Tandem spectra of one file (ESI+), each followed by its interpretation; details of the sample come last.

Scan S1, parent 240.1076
69.033	15	C4H5O+ (C4H13NO6 lost)
81.033	13	C5H5O+ (C3H13NO6 lost)
85.028	23	C4H5O2+ (C4H13NO5 lost)
95.085	7	C7H11+ (CH7NO7 lost)
97.028	13	C5H5O2+ (C3H13NO5 lost)
99.044	9	C5H7O2+ (C3H11NO5 lost)
109.028	28	C6H5O2+ (C2H13NO5 lost)
127.039	39	C6H7O3+ (C2H11NO4 lost)
145.049	14	C6H9O4+ (C2H9NO3 lost)
153.091	12
174.991	7
181.085	11
187.060	57	C8H11O5+ (2 H2O + NH3 lost)
193.002	9
198.112	100
199.115	20
205.070	34	C8H13O6+ (H2O + NH3 lost)
221.081	9
What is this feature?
Likely formula C8H14O7 ([M+NH4]+, ion C8H18NO7+). Estimated probability 0.95. Eluted at 20 s.

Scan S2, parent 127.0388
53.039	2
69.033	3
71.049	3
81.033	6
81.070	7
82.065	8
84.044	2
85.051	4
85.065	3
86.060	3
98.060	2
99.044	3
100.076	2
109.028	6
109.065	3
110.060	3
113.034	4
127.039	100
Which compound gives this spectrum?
Composition C6H7O3+; not identified further. Eluted at 20 s.

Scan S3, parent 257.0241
113.964	2
115.964	3
130.065	50	C9H8N+ (C2H3Cl2NO lost)
131.068	3
143.073	24	C10H9N+•
145.076	13	C9H9N2+ (C2H2Cl2O lost)
146.084	4
147.092	3	C9H11N2+ (C2Cl2O lost)
148.076	8	C9H10NO+ (C2HCl2N lost)
157.076	2
174.991	2
178.042	64	C10H9ClN+ (CH2ClNO lost)
179.045	3
193.002	2
221.047	10	C11H10ClN2O+ (HCl lost)
222.055	3
229.086	2
257.024	100	precursor
Which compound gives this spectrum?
Best ion formula, uncertain: C11H11Cl2N2O+. Estimated probability 0.84. Eluted at 22 s.

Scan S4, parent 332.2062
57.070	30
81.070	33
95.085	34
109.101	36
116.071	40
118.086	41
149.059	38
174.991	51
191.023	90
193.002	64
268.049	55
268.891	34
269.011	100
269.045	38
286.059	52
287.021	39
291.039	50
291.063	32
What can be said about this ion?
Best ion formula, uncertain: C16H30NO6+. This scan alone may not settle the call. Much of the strong signal is not assigned to this ion. Eluted at 22 s.

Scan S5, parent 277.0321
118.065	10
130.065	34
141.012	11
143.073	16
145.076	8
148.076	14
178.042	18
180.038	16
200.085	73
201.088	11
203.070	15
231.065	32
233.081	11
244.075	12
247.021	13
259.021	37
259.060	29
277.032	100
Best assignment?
Neutral losses: H2O to 259.021, CH2O to 247.021. Formula: undetermined. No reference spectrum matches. Eluted at 22 s.

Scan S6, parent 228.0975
70.065	56	C4H8N+ (C5H6N2O4 lost)
71.049	13	C4H7O+ (C5H7N3O3 lost)
84.081	11	C5H10N+ (C4H4N2O4 lost)
109.101	12	C8H13+ (CHN3O4 lost)
114.066	12	C4H8N3O+ (C5H6O3 lost)
116.070	15	C5H10NO2+ (C4H4N2O2 lost)
128.987	11
138.102	34	C7H12N3+ (C2H2O4 lost)
142.086	11	C7H12NO2+ (C2H2N2O2 lost)
147.969	15
155.974	11
163.976	38
166.097	100	C8H12N3O+ (CH2O3 lost)
167.070	13
175.976	16
181.987	17
186.993	20
228.098	77	precursor
Annotation?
Likely formula C9H13N3O4 ([M+H]+, ion C9H14N3O4+). Estimated probability 0.74. Eluted at 21 s.

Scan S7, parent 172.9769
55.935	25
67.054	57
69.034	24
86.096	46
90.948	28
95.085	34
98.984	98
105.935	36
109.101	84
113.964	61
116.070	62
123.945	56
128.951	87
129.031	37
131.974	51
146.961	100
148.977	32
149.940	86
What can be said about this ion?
Reads as iron adduct ion (FeC4H7NO3+). Estimated probability 0.95. Eluted at 21 s.

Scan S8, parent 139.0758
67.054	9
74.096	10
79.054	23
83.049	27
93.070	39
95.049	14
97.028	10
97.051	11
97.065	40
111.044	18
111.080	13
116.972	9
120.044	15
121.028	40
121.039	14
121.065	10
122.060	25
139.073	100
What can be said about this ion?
Neutral losses: C2H4 to 111.044, C2H2O to 97.065, CH2O2 to 93.070, C2H4O2 to 79.054. By mass alone: 121.065 C8H9O+, 111.080 C7H11O+, 111.044 C6H7O2+, 97.065 C6H9O+, 97.028 C5H5O2+, 95.049 C6H7O+, 93.070 C7H9+, 83.049 C5H7O+, 79.054 C6H7+, 74.096 C4H12N+, 67.054 C5H7+. Formula: undetermined. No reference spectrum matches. Eluted at 22 s.

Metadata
Sample origin: Alternaria
Mass spectrometer: Q Exactive
Material: fungal culture extract
Extract: ethyl acetate
Method: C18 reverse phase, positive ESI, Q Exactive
Time: 3 weeks
Study: Chemical and Genetic Fungal Diversity
